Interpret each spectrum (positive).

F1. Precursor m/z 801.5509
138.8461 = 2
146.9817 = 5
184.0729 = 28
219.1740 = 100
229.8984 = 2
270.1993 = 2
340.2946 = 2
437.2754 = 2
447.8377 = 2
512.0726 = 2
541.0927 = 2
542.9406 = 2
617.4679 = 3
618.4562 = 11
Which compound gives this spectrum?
Tentative composition C48H73N4O6+. This ion alone may not settle the call. (p = 0.60). Observed at 47.9 min.

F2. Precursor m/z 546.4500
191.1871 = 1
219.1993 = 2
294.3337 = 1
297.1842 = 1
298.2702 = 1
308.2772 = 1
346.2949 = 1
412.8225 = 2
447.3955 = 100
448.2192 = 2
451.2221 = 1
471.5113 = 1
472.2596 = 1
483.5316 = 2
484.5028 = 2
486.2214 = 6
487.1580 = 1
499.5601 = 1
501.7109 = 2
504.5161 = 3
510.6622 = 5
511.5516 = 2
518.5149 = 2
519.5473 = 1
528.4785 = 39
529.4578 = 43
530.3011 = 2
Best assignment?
The ion is C34H60NO4+. This scan alone may not settle the call. Observed at 47.9 min.

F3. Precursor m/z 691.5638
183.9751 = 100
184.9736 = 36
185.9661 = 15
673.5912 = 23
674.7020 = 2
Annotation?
Likely inorganic or metal-containing ion. (p = 0.65). Observed at 48.1 min.

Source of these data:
Organism or sample type: Homo sapiens
Instrument: LTQ Orbitrap Velos
Preparation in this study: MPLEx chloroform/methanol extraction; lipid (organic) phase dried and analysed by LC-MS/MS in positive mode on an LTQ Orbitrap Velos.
Method: lipidomics, positive mode
Time: 18 hours
Material: Calu-3 2B4 cells
Treatment: MERS-CoV delta16 mutant infection
Title: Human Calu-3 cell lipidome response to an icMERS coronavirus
